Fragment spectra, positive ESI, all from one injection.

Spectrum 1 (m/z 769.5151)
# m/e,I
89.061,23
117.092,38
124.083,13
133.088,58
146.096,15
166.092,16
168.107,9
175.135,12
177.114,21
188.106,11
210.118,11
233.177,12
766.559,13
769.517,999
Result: Fragments with one fitting formula: 146.096 C10H12N+. Retention 7.7 min.

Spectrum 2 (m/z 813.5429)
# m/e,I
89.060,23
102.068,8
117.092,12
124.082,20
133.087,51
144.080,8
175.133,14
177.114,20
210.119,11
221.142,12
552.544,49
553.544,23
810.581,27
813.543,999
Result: Fragments with one fitting formula: 117.092 C6H13O2+, 89.060 C4H9O2+. Retention 7.7 min.

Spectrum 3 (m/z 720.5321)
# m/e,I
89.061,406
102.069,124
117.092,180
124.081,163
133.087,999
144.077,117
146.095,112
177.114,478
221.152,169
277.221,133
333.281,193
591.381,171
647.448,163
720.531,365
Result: Fragments with one fitting formula: 146.095 C10H12N+, 117.092 C6H13O2+. Retention 7.7 min.

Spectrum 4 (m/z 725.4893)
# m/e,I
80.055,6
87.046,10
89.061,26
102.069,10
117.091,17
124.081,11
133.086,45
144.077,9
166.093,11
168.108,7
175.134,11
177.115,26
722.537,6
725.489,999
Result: Fragments with one fitting formula: 117.091 C6H13O2+. Retention 7.7 min.

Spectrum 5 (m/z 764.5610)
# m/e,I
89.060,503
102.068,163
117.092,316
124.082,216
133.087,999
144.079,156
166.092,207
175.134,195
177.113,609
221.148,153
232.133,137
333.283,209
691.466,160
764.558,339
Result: Fragments with one fitting formula: 89.060 C4H9O2+. Retention 7.7 min.

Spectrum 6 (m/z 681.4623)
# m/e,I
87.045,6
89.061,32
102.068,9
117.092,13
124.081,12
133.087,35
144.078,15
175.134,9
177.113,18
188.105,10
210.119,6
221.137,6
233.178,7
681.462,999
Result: Unassigned. Retention 7.7 min.

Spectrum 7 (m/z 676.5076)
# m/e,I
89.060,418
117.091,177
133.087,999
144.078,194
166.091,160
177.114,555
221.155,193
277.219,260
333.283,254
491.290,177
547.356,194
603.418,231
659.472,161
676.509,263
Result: Fragments with one fitting formula: 89.060 C4H9O2+. Retention 7.7 min.

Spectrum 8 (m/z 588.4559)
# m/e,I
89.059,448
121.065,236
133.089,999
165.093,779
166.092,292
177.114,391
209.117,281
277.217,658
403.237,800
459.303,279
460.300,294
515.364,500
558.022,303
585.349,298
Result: Fragments with one fitting formula: 121.065 C8H9O+, 89.059 C4H9O2+. Retention 7.8 min.

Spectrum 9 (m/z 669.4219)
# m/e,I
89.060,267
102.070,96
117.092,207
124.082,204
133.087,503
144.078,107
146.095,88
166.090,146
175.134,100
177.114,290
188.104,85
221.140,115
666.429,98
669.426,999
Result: Fragments with one fitting formula: 117.092 C6H13O2+, 89.060 C4H9O2+. Retention 7.9 min.

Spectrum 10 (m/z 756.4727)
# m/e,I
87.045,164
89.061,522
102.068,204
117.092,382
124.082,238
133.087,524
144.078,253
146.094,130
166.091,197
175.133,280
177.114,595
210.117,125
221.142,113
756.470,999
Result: Not annotated. Retention 7.9 min.

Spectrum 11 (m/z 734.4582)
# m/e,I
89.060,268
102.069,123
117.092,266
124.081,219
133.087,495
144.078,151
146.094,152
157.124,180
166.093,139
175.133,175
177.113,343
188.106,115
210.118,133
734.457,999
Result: Fragments with one fitting formula: 117.092 C6H13O2+, 89.060 C4H9O2+. Retention 7.9 min.

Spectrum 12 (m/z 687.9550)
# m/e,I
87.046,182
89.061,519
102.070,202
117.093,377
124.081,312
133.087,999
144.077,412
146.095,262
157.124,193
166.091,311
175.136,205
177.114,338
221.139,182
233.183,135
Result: No annotation. Retention 8.0 min.

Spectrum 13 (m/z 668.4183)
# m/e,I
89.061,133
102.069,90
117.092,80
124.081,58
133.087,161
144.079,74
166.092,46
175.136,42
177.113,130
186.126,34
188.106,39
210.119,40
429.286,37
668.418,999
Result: Best ion formula, uncertain: C36H62NO8S+. A better scan would help confirm this. Retention 8.0 min.

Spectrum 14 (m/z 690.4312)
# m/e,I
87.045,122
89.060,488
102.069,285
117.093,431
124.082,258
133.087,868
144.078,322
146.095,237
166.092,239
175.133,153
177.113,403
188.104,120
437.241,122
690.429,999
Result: Fragments with one fitting formula: 89.060 C4H9O2+, 87.045 C4H7O2+. Retention 8.0 min.

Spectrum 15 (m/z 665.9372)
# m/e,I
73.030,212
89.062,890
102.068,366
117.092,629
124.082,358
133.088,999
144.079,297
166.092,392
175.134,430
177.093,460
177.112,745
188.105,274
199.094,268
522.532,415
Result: Fragments with one fitting formula: 117.092 C6H13O2+. Retention 8.0 min.

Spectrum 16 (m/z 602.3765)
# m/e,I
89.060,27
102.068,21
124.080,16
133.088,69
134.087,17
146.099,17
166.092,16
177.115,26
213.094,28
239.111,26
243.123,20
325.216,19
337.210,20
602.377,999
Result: Best ion formula, uncertain: C27H56NO13+. Retention 8.1 min.
Peak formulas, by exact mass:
  89.060 = C4H9O2+
  239.111 = C9H19O7+
  243.123 = C12H19O5+
  325.216 = C22H29O2+
  602.377 = C27H56NO13+ (precursor)
Structure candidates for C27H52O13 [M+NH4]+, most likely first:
  0.30 C#CCOCCOCCOCCOCCOCCOCCOCCOCCOCCOCCOCCOCCO
  0.70 something else

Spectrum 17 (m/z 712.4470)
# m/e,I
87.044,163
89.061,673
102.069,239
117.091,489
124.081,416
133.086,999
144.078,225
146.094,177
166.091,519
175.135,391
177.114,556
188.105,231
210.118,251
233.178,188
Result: Fragments with one fitting formula: 117.091 C6H13O2+, 87.044 C4H7O2+. Retention 8.2 min.

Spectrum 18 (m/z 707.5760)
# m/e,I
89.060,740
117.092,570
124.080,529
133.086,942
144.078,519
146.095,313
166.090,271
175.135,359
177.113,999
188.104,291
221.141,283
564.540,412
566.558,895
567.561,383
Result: Neutral losses: C2H8NO4P to 566.558. Fragments with one fitting formula: 146.095 C10H12N+, 117.092 C6H13O2+, 89.060 C4H9O2+. Retention 8.2 min.

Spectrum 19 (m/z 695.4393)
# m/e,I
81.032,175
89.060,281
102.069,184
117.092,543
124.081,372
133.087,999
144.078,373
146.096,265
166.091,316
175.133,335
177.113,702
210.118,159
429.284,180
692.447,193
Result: Fragments with one fitting formula: 146.096 C10H12N+, 117.092 C6H13O2+, 89.060 C4H9O2+. Retention 8.2 min.

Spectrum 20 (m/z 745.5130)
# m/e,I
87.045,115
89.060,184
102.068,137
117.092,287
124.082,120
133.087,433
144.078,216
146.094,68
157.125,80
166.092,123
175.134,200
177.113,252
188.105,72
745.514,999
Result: Best ion formula, uncertain: C40H73O12+. A better scan would help confirm this. Retention 8.2 min.
Peak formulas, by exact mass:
  89.060 = C4H9O2+
  745.514 = C40H73O12+ (precursor)

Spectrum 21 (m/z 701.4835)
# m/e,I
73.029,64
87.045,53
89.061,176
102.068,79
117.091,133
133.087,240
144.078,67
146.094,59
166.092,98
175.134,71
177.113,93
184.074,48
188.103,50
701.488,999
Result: Fragments with one fitting formula: 73.029 C3H5O2+. Retention 8.3 min.

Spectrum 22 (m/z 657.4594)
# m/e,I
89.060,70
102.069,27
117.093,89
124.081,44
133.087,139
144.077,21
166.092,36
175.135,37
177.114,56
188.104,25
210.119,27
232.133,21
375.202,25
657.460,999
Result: Fragments with one fitting formula: 89.060 C4H9O2+. Retention 8.3 min.

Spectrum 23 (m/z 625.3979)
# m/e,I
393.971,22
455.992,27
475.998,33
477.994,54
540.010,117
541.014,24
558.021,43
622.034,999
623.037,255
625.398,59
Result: Best ion formula, uncertain: C34H57O10+. The call may need more than this one scan. Much of the strong signal is not assigned to this ion. Retention 8.3 min.

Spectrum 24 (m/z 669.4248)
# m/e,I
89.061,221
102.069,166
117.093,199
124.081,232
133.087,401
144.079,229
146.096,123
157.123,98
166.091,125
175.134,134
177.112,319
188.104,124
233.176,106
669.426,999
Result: Fragments with one fitting formula: 157.123 C9H17O2+, 146.096 C10H12N+, 89.061 C4H9O2+. Retention 8.4 min.

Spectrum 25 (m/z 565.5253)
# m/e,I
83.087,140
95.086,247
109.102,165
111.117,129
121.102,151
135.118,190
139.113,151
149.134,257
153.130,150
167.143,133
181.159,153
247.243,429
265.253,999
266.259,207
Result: Fragments with one fitting formula: 139.113 C9H15O+, 111.117 C8H15+, 95.086 C7H11+. Retention 8.4 min.

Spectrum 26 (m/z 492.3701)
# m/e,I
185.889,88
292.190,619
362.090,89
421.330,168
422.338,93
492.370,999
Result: Formula candidates: C29H50NO5+ (72% of fragment height). Retention 8.5 min.

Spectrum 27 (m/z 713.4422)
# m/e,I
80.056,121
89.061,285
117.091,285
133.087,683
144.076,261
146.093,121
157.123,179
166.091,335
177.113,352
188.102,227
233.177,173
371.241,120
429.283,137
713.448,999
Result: Fragments with one fitting formula: 144.076 C5H10N3O2+, 117.091 C6H13O2+, 89.061 C4H9O2+. Retention 8.6 min.

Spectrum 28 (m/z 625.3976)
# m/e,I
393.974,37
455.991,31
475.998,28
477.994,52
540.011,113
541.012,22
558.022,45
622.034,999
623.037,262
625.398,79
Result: Best ion formula, uncertain: C34H57O10+. The call may need more than this one scan. Much of the strong signal is not assigned to this ion. Retention 8.6 min.

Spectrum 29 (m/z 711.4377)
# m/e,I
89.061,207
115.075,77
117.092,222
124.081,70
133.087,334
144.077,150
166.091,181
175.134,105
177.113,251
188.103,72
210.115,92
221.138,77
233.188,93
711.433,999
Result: Fragments with one fitting formula: 117.092 C6H13O2+. Retention 8.8 min.

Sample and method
Species: Homo sapiens
Mass spectrometer: maXis
Preparation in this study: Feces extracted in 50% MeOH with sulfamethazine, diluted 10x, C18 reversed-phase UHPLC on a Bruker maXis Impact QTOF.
Method: C18 RP-UHPLC, Bruker maXis Impact
Treatment: with buffer
Clinical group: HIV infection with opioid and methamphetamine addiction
Extract: 50% methanol
Material: feces
Dataset: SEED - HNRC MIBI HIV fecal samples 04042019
Tags: CMI, SEED, HIV, fecal, Human
MassIVE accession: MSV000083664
